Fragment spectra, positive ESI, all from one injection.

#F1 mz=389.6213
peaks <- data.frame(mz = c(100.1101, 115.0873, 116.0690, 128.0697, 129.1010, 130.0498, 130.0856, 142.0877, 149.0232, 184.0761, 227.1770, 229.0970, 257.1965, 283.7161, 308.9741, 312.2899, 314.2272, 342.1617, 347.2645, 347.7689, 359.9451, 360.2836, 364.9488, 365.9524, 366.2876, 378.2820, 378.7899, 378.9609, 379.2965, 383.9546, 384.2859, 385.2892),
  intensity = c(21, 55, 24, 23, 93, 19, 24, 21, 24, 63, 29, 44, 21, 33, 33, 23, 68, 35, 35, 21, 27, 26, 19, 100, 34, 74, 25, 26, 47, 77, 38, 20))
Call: Small ions: 116.0690 C5H10NO2+, 115.0873 C5H11N2O+, 100.1101 C6H14N+. RT 6.4 min.

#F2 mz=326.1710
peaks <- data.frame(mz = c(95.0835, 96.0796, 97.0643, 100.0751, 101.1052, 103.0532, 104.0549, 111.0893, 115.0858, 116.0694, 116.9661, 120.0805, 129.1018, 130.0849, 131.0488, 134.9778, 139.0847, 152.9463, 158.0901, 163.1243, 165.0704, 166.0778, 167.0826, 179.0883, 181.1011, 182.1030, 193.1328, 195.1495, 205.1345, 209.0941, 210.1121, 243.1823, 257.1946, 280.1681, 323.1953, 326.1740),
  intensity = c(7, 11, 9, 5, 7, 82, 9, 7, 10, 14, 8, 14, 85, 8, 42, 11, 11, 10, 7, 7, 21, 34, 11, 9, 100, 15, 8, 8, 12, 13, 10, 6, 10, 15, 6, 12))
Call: Likely calcium adduct ion: CaC14H31O4Na+. (p = 0.52). RT 6.4 min.

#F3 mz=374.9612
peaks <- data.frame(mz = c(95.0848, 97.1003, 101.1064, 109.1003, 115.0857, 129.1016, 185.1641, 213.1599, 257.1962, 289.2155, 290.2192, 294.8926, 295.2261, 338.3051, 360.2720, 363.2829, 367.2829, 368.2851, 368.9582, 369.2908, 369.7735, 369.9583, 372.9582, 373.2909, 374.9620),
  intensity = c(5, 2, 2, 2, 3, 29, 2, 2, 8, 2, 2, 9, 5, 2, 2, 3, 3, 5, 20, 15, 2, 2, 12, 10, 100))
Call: Small ions: 115.0857 C5H11N2O+, 101.1064 C5H13N2+, 97.1003 C7H13+. RT 6.4 min.

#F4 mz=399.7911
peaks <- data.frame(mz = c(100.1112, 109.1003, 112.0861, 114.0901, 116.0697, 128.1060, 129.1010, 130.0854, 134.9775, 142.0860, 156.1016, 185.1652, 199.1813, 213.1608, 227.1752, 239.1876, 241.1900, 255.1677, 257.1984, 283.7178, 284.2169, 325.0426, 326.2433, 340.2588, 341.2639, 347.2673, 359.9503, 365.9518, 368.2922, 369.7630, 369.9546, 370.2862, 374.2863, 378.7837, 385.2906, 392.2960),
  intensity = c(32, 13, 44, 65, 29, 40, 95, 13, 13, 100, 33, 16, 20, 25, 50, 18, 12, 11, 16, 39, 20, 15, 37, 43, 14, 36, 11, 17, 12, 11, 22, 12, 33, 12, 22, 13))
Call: Small ions: 116.0697 C5H10NO2+, 100.1112 C6H14N+. RT 6.3 min.

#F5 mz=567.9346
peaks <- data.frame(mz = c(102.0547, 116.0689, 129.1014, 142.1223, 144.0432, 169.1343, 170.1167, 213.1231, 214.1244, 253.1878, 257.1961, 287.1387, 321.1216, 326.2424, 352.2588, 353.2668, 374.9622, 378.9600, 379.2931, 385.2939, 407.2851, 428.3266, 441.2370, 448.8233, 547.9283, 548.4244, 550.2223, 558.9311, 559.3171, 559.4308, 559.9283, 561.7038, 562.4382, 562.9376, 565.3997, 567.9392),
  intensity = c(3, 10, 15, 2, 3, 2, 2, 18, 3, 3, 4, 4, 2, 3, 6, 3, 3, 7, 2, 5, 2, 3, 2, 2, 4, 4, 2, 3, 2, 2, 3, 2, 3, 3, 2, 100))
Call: Precursor loses HF to 547.9283. Small ions: 169.1343 C9H17N2O+, 116.0689 C5H10NO2+, 102.0547 C4H8NO2+. RT 6.4 min.

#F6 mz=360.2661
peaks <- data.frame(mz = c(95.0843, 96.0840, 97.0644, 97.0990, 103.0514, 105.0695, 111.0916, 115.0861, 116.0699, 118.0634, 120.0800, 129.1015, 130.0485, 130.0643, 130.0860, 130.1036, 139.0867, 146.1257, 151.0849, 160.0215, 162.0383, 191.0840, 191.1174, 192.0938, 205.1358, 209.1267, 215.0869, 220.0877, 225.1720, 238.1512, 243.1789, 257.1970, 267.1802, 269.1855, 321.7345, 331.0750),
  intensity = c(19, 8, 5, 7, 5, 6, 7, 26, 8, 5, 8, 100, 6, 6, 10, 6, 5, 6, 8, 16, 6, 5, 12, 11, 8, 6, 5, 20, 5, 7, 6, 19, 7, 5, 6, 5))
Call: Small ions: 116.0699 C5H10NO2+, 115.0861 C5H11N2O+, 111.0916 C6H11N2+, 97.0990 C7H13+. RT 6.4 min.

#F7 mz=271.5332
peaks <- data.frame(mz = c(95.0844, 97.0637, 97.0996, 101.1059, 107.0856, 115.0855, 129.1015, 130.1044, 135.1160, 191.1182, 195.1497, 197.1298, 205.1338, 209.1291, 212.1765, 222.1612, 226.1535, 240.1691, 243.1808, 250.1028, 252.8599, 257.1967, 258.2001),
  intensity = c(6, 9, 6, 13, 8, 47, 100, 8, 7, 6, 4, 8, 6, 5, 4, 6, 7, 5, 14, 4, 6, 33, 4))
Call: Unknown. RT 6.3 min.

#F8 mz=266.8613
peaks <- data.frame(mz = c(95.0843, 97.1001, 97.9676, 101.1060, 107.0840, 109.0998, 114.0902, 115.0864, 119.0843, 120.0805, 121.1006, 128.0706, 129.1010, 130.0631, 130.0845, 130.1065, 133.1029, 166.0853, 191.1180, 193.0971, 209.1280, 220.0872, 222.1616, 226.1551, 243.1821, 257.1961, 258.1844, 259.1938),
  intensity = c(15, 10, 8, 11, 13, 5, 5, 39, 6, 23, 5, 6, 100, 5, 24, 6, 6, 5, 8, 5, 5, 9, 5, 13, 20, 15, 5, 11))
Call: Unknown. RT 6.3 min.

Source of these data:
Sample origin: Photorhabdus or Xenorhabdus
Instrument: impact
Preparation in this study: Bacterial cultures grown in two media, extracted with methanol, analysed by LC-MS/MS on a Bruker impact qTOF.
Method: Bruker impact qTOF LC-MS/MS
Extract: methanol
Material: bacterial culture extract
Dataset: PhotoXeno Thai screen
